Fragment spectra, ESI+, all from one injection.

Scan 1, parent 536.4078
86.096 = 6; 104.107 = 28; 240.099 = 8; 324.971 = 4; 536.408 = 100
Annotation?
Tentatively the lipid LPC O-20:1 (C28H58NO6P, [M+H]+). Estimated probability 0.51.
Annotated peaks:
- 86.096 = C5H12N+
- 104.107 = C5H14NO+
- 240.099 = C8H19NO5P+
- 536.408 = precursor

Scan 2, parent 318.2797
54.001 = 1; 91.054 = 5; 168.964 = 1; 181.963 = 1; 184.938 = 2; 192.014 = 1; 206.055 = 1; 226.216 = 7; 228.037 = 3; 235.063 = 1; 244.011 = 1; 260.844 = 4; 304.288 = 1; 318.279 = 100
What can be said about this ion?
Likely formula C21H36NO ([M]+, ion C21H36NO+).

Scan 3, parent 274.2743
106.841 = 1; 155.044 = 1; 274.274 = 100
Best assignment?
Tentative composition C16H36NO2+. This scan alone may not settle the call.

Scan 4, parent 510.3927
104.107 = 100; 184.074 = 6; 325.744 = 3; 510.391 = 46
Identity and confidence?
Likely the lipid LPC O-18:0 (C26H56NO6P, [M+H]+). Estimated probability 0.71.
Annotated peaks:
- 104.107 = C5H14NO+
- 184.074 = C5H15NO4P+
- 510.391 = precursor

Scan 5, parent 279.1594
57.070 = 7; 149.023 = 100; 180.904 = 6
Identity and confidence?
Tentatively Dibutyl phthalate, CCCCOC(=O)c1ccccc1C(=O)OCCCC or a related isomer (C16H22O4, [M+H]+). Class: Benzene and substituted derivatives. Estimated probability 0.67.
Annotated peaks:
- 57.070 = C4H9+
- 149.023 = C8H5O3+
Structure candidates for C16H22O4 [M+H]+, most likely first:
- Dibutyl phthalate, CCCCOC(=O)c1ccccc1C(=O)OCCCC 0.67
- Diisobutyl phthalate, CC(C)COC(=O)c1ccccc1C(=O)OCC(C)C 0.09
- something else 0.24

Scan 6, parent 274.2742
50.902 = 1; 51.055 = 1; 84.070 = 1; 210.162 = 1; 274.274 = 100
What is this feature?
Tentative composition C16H36NO2+.

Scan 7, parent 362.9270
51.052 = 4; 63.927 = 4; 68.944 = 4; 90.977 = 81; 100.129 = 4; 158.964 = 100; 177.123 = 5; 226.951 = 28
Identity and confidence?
Likely salt cluster ion: C5H5O10Na6+. Estimated probability 0.94.

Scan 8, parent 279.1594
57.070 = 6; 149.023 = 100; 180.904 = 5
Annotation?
Likely formula C16H22O4 ([M+H]+, ion C16H23O4+). Class: Benzene and substituted derivatives. Estimated probability 0.77.
Annotated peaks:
- 57.070 = C4H9+
- 149.023 = C8H5O3+
Structure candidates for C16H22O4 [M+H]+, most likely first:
- Dibutyl phthalate, CCCCOC(=O)c1ccccc1C(=O)OCCCC 0.48
- Octyl hydrogen phthalate, CCCCCCCCOC(=O)c1ccccc1C(=O)O 0.09
- Butyl isobutyl phthalate, CCCCOC(=O)c1ccccc1C(=O)OCC(C)C 0.06
- Diisobutyl phthalate, CC(C)COC(=O)c1ccccc1C(=O)OCC(C)C 0.06
- something else 0.31

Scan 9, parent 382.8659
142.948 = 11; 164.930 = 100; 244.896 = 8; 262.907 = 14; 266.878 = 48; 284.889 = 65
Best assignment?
Likely inorganic or metal-containing ion. Estimated probability 0.80.

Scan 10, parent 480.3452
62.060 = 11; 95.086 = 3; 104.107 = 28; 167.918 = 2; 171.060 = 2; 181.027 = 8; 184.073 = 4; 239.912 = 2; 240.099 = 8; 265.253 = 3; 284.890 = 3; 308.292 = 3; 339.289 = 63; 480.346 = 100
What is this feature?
Likely formula C24H50NO6P ([M+H]+, ion C24H51NO6P+). Class: Glycerophospholipids. Estimated probability 0.93.
Annotated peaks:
- 62.060 = C2H8NO+
- 95.086 = C7H11+
- 104.107 = C5H14NO+
- 181.027 = C5H10O5P+
- 184.073 = C5H15NO4P+
- 240.099 = C8H19NO5P+
- 265.253 = C18H33O+
- 339.289 = C21H39O3+
- 480.346 = precursor

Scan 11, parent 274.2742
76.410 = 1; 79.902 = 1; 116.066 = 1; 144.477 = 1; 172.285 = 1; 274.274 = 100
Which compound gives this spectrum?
Tentative composition C16H36NO2+. This scan alone may not settle the call.

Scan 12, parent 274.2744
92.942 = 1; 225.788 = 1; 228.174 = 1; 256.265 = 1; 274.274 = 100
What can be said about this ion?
Ion formula C16H36NO2+; adduct and structure open.

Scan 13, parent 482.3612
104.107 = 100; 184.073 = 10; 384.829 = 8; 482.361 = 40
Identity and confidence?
Likely formula C24H52NO6P ([M+H]+, ion C24H53NO6P+). Class: Glycerophospholipids. Estimated probability 0.92.
Annotated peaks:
- 104.107 = C5H14NO+
- 184.073 = C5H15NO4P+
- 482.361 = precursor

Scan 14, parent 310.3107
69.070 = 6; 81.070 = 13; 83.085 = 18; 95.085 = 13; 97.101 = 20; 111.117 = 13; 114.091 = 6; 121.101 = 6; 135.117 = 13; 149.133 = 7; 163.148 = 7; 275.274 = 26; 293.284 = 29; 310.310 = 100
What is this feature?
Likely formula C20H39NO ([M+H]+, ion C20H40NO+). Estimated probability 0.82.
Annotated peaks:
- 69.070 = C5H9+
- 81.070 = C6H9+
- 83.085 = C6H11+
- 95.085 = C7H11+
- 97.101 = C7H13+
- 111.117 = C8H15+
- 114.091 = C6H12NO+
- 121.101 = C9H13+
- 135.117 = C10H15+
- 149.133 = C11H17+
- 163.148 = C12H19+
- 275.274 = C20H35+ (H2O + NH3 lost)
- 293.284 = C20H37O+ (NH3 lost)
- 310.310 = precursor

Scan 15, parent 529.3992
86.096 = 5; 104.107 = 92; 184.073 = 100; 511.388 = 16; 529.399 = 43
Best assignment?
Mass differences fit H2O to 511.388. Formula candidates: C25H58N2O7P+ (100% of fragment height); C32H53N2O4+ (95% of fragment height); C30H54N2NaO4+ (100% of fragment height). Assuming C25H58N2O7P+: assigned ions: 511.388 C25H56N2O6P+, 184.073 C5H15NO4P+, 104.107 C5H14NO+, 86.096 C5H12N+. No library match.

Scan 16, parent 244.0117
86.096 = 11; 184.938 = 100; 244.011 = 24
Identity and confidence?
Likely inorganic or metal-containing ion. Estimated probability 0.80.

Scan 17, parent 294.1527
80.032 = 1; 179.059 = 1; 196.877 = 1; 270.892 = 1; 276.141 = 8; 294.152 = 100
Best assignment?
Tentatively 1-(1-benzothiophen-5-yl)-2-[2-(diethylamino)ethoxy]ethanol, CCN(CC)CCOCC(O)c1ccc2sccc2c1 or a related isomer (C16H23NO2S, [M+H]+). Estimated probability 0.53.
Annotated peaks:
- 276.141 = C16H22NOS+ (H2O lost)
- 294.152 = precursor
Structure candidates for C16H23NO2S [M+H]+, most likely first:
- 1-(1-benzothiophen-5-yl)-2-[2-(diethylamino)ethoxy]ethanol, CCN(CC)CCOCC(O)c1ccc2sccc2c1 0.37
- something else 0.63

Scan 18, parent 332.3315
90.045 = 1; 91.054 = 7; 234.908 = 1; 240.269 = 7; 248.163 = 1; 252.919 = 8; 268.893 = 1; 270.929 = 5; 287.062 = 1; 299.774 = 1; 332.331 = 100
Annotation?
Ion formula C23H42N+; adduct and structure open.

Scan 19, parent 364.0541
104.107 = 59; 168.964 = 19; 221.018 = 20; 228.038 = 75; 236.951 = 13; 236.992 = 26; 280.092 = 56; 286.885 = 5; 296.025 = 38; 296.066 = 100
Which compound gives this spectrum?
Tentative composition C9H21KNNaO8P+. Another ion of the same compound would help confirm this. Estimated probability 0.88.
Annotated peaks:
- 104.107 = C5H14NO+
- 236.992 = C5H11KO6P+
- 280.092 = C8H20NNaO6P+ (CHKO2 lost)
- 296.066 = C8H20KNO6P+ (CHNaO2 lost)

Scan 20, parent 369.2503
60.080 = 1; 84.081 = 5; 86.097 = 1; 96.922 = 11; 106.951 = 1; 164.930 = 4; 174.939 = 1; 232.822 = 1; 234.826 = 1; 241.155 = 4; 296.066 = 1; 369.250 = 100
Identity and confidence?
Low-mass fragments fit 86.097 C5H12N+, 84.081 C5H10N+, 60.080 C3H10N+. No confident formula. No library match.

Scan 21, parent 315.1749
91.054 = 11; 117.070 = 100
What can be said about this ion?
Tentative composition C23H23O+. Estimated probability 0.78.
Annotated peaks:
- 91.054 = C7H7+
- 117.070 = C9H9+

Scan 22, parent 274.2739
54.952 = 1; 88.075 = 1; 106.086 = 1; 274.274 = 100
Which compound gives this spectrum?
Ion formula C16H36NO2+; adduct and structure open. Estimated probability 0.98.
Annotated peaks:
- 88.075 = C4H10NO+
- 106.086 = C4H12NO2+
- 274.274 = precursor
Structure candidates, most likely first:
- Palmitic acid, CCCCCCCCCCCCCCCC(=O)O as [M+NH4]+ 0.30
- Methyl pentadecanoate, CCCCCCCCCCCCCCC(=O)OC as [M+NH4]+ 0.06
- Lauryldiethanolamine, CCCCCCCCCCCCN(CCO)CCO as [M+H]+ 0.04
- something else 0.60

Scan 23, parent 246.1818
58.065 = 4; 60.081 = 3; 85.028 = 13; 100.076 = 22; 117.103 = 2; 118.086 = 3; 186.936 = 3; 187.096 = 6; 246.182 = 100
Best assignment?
Tentative composition C11H24N3O3+. This spectrum alone may not be enough to confirm it. Estimated probability 0.82.
Annotated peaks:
- 58.065 = C3H8N+
- 60.081 = C3H10N+
- 85.028 = C4H5O2+
- 100.076 = C5H10NO+
- 117.103 = C5H13N2O+
- 118.086 = C5H12NO2+
- 246.182 = precursor
Structure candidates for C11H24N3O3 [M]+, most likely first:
- C[N+](C)(C)CC(=O)NCCCCC(N)C(=O)O 0.20
- C[N+](C)(C)CC(=O)NC(CCCCN)C(=O)O (in silico) 0.05
- something else 0.75

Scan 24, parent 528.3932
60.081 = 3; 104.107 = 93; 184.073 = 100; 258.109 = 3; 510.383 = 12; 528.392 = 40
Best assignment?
Mass differences fit H2O to 510.383. Low-mass fragments fit 104.107 C5H14NO+. No confident formula. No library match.

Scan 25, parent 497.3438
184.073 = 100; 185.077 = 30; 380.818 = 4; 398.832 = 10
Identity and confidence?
Ion formula C24H51NO7P+; adduct and structure open. Class: Glycerophospholipids. The selected precursor is its M+1 isotope peak. Estimated probability 0.97.

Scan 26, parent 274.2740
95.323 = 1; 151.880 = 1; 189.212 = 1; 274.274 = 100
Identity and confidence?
Ion formula C16H36NO2+; adduct and structure open. This scan alone may not settle the call.

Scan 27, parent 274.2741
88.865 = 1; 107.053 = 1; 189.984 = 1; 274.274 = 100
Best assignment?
Tentative composition C16H36NO2+.

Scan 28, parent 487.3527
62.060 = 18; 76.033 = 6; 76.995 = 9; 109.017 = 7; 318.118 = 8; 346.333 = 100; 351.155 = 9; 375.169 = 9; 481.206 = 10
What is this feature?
Mass differences fit C2H8NO4P to 346.333. Low-mass fragments fit 62.060 C2H8NO+. Formula candidates: C29H47N2O4+ (41% of fragment height). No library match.

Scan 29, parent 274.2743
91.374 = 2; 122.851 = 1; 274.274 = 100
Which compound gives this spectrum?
Ion formula C16H36NO2+; adduct and structure open. This scan alone may not settle the call.

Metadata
Organism or sample type: Homo sapiens
Acquired on: Thermo Q Exactive Orbitrap
Preparation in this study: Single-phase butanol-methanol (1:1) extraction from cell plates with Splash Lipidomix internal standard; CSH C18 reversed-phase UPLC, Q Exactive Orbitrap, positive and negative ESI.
This injection: method: positive polarity, reversed-phase C18; extract: butanol-methanol (1:1); material: LNCaP AI cells; strain: LNCaP AI; chromatography: Reversed phase; Acquity CSH C18 (100 x 2.1mm, 1.7um)
Dataset: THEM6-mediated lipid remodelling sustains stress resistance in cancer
